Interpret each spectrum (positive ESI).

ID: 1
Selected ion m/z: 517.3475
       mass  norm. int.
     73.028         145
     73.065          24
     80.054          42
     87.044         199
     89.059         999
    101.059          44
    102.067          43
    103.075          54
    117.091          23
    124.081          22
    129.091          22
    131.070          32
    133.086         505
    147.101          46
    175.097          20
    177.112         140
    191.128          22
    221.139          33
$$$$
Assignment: Fragments with one fitting formula: 103.075 C5H11O2+, 89.059 C4H9O2+, 87.044 C4H7O2+, 73.028 C3H5O2+. Possible markers: 89.059 (polyethylene glycol unit). Observed at 6.3 min.

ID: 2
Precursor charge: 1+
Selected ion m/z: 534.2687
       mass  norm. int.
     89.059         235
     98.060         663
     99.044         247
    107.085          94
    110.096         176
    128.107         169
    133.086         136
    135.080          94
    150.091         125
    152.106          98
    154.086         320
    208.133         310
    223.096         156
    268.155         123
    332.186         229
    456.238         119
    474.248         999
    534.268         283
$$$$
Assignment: Best ion formula, uncertain: C28H40NO9+. Another ion of the same compound would help confirm this. (p = 0.84). Observed at 6.3 min.
Peak formulas, by exact mass: 89.059 = C4H9O2+; 98.060 = C5H8NO+; 99.044 = C5H7O2+; 107.085 = C8H11+; 110.096 = C7H12N+; 128.107 = C7H14NO+; 135.080 = C9H11O+; 150.091 = C9H12NO+; 152.106 = C9H14NO+; 154.086 = C8H12NO2+; 208.133 = C12H18NO2+; 223.096 = C12H15O4+; 268.155 = C14H22NO4+; 332.186 = C19H26NO4+; 456.238 = C26H34NO6+ (loss of C2H6O3); 474.248 = C26H36NO7+ (loss of C2H4O2); 534.268 = C28H40NO9+ precursor

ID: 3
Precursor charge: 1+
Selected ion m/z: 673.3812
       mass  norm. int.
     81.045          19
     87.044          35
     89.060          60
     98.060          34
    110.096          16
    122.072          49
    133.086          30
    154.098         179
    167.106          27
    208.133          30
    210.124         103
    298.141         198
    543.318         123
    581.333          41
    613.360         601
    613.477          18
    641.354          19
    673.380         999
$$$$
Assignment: Best ion formula, uncertain: C35H53N4O9+. (p = 0.57). Observed at 6.3 min.
Peak formulas, by exact mass: 87.044 = C4H7O2+; 98.060 = C5H8NO+; 122.072 = C6H8N3+; 154.098 = C7H12N3O+; 208.133 = C12H18NO2+; 210.124 = C10H16N3O2+; 298.141 = C13H20N3O5+; 543.318 = C29H43N4O6+ (loss of C6H10O3); 581.333 = C32H45N4O6+ (loss of C3H8O3); 613.360 = C33H49N4O7+ (loss of C2H4O2); 673.380 = C35H53N4O9+ precursor

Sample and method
Organism or sample type: Burkholderia
Acquired on: Orbitrap ID-X
Run details: method: Orbitrap ID-X LC-MS/MS; extract: XAD resin
Project: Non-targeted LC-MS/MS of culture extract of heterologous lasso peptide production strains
